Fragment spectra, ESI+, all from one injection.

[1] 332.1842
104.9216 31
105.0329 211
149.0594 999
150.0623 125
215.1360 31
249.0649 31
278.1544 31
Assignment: Tentative composition C19H26NO4+. A better scan would help confirm this. It comes off at 52 s.
Annotated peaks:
  m/z 149.0594 C9H9O2+
  m/z 105.0329 C7H5O+

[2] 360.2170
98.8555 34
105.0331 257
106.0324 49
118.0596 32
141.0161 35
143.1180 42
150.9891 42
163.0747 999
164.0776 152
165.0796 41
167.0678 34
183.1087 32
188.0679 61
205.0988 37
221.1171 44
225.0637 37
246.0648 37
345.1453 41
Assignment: Tentative composition C21H30NO4+. Another ion of the same compound would help confirm this. It comes off at 77 s.
Annotated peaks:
  m/z 221.1171 C13H17O3+
  m/z 188.0679 C11H10NO2+
  m/z 163.0747 C10H11O2+
  m/z 105.0331 C7H5O+

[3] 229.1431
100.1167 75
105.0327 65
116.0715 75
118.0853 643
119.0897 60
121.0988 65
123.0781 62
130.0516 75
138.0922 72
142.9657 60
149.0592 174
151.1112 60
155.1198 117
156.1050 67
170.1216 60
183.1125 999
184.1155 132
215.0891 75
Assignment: Tentative composition C12H21O4+. The call may need more than this one scan. Much of the strong signal is not assigned to this ion. It comes off at 81 s.

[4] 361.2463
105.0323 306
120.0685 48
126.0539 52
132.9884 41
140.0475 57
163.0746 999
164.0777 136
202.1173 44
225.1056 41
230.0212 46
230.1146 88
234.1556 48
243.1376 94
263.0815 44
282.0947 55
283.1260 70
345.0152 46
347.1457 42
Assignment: Tentative composition C21H33N2O3+. A better scan would help confirm this. It comes off at 88 s.
Annotated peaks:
  m/z 243.1376 C16H19O2+
  m/z 230.1146 C14H16NO2+
  m/z 163.0746 C10H11O2+
  m/z 140.0475 C10H6N+
  m/z 126.0539 C6H8NO2+
  m/z 105.0323 C7H5O+

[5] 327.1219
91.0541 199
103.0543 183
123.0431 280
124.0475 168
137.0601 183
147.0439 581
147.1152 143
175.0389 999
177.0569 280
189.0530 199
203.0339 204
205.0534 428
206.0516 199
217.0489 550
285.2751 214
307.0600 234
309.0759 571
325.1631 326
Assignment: Tentative composition C19H19O5+. It comes off at 154 s.

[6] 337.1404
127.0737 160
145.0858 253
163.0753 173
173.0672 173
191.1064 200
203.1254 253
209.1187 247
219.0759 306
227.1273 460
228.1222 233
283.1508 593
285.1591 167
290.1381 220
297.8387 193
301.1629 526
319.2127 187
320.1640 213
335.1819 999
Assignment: Tentative composition C19H22NaO4+. Another ion of the same compound would help confirm this. It comes off at 188 s.

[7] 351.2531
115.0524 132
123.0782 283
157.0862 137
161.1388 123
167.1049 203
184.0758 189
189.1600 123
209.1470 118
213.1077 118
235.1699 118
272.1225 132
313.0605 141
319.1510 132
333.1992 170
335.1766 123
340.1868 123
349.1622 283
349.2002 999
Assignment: Tentative composition C21H35O4+. The call may need more than this one scan. It comes off at 220 s.

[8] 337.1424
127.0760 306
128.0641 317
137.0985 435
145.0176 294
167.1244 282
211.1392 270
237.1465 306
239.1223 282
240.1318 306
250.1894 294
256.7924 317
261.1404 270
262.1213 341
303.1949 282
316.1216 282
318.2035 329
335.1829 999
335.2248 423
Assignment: Tentative composition C19H22NaO4+. Another ion of the same compound would help confirm this. It comes off at 246 s.

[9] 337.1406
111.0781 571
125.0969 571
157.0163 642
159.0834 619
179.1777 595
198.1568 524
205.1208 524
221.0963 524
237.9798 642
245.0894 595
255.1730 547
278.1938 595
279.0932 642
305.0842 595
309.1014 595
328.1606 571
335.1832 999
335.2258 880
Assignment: Tentative composition C19H22NaO4+. Another ion of the same compound would help confirm this. It comes off at 252 s.

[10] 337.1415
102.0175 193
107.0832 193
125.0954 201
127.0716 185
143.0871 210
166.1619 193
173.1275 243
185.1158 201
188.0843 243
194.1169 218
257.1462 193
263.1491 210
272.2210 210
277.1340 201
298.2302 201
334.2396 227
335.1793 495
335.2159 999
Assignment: Tentative composition C19H22NaO4+. Another ion of the same compound would help confirm this. It comes off at 257 s.

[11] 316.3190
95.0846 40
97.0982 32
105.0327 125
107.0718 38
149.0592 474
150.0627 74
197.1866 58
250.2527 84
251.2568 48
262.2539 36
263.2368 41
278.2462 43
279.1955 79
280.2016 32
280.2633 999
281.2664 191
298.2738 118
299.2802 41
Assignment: Tentative composition C19H42NO2+. A better scan would help confirm this. Much of the strong signal is not assigned to this ion. It comes off at 281 s.

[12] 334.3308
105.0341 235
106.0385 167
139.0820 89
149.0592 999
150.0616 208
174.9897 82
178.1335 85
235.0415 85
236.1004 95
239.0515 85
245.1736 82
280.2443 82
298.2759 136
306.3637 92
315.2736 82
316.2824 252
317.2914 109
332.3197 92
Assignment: Tentative composition C19H44NO3+. Another ion of the same compound would help confirm this. It comes off at 282 s.

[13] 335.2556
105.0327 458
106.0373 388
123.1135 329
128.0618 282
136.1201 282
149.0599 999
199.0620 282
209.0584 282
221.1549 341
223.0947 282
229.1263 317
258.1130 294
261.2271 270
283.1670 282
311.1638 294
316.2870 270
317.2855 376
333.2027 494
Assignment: Tentative composition C19H36NaO3+. Another ion of the same compound would help confirm this. It comes off at 289 s.

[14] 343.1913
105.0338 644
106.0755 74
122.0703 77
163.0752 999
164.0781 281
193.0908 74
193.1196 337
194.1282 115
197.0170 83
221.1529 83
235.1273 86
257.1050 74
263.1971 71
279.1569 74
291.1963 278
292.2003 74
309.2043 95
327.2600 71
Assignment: Tentative composition C21H27O4+. A better scan would help confirm this. It comes off at 332 s.
Annotated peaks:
  m/z 279.1569 C16H23O4+
  m/z 221.1529 C14H21O2+
  m/z 193.1196 C12H17O2+
  m/z 163.0752 C10H11O2+
  m/z 105.0338 C7H5O+

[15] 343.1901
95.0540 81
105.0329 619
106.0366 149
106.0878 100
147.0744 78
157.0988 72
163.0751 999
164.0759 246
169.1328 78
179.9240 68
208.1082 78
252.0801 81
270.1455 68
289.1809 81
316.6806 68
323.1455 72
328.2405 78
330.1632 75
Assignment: Tentative composition C21H27O4+. A better scan would help confirm this. It comes off at 352 s.
Annotated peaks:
  m/z 289.1809 C18H25O3+
  m/z 163.0751 C10H11O2+
  m/z 157.0988 C12H13+
  m/z 105.0329 C7H5O+

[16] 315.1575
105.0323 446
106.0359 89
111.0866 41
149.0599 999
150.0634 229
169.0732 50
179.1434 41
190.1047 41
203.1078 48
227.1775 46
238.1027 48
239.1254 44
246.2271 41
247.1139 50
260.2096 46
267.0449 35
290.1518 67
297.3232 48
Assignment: Tentative composition C17H24NaO4+. It comes off at 376 s.
Candidates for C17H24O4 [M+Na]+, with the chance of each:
  2-octanoyloxyethyl benzoate, CCCCCCCC(=O)OCCOC(=O)c1ccccc1 (19%)
  2-(2-ethylhexanoyloxy)ethyl benzoate, CCCCC(CC)C(=O)OCCOC(=O)c1ccccc1 (5%)
  something else (76%)
Annotated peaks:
  m/z 203.1078 C13H15O2+
  m/z 179.1434 C12H19O+
  m/z 149.0599 C9H9O2+

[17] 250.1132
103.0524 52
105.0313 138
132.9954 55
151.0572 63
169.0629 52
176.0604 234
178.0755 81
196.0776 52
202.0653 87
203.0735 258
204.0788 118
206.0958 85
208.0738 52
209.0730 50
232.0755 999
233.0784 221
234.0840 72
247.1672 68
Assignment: Probably not a sample metabolite as such: calcium adduct ion, CaC12H20NO2+. It comes off at 440 s.

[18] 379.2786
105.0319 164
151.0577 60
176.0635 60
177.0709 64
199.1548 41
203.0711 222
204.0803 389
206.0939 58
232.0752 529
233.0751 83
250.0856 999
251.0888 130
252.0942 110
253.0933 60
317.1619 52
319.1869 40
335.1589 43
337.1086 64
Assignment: Tentative composition C21H40NaO4+. Another ion of the same compound would help confirm this. Much of the strong signal is not assigned to this ion. It comes off at 440 s.

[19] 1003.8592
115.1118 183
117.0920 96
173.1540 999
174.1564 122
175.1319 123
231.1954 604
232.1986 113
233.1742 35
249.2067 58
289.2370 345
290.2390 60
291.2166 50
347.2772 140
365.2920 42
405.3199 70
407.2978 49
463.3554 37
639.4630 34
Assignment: Tentative composition C66H115O6+. Another ion of the same compound would help confirm this. It comes off at 498 s.
Annotated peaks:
  m/z 405.3199 C22H45O6+
  m/z 365.2920 C19H41O6+
  m/z 347.2772 C19H39O5+
  m/z 291.2166 C15H31O5+
  m/z 289.2370 C16H33O4+
  m/z 249.2067 C13H29O4+
  m/z 231.1954 C13H27O3+
  m/z 175.1319 C9H19O3+
  m/z 173.1540 C10H21O2+
  m/z 117.0920 C6H13O2+
  m/z 115.1118 C7H15O+

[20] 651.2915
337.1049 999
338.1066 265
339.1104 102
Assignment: Tentative composition C38H44NaO8+. Another ion of the same compound would help confirm this. It comes off at 541 s.

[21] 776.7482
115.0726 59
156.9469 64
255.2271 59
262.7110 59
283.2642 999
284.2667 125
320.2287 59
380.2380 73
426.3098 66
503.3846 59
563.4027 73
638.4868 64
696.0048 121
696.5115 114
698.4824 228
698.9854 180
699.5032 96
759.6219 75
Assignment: Tentative composition C50H98NO4+. It comes off at 572 s.
Annotated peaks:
  m/z 283.2642 C18H35O2+

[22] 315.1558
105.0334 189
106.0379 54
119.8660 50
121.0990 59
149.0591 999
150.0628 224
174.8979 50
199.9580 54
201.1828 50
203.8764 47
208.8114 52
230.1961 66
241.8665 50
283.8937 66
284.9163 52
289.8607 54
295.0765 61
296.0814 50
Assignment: Tentative composition C19H23O4+. A better scan would help confirm this. It comes off at 600 s.
Annotated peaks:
  m/z 149.0591 C9H9O2+
  m/z 121.0990 C9H13+
  m/z 105.0334 C7H5O+

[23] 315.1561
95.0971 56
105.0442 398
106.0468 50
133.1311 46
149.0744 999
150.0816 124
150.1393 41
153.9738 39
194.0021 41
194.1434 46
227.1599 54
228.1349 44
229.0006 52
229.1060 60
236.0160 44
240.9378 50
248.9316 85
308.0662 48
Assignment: Tentative composition C19H23O4+. A better scan would help confirm this. Much of the strong signal is not assigned to this ion. It comes off at 601 s.

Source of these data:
Organism or sample type: Homo sapiens
Mass spectrometer: maXis
Study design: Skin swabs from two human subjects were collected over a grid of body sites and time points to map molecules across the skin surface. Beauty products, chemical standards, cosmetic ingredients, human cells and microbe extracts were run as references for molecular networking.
Run details: material: skin swab
Project: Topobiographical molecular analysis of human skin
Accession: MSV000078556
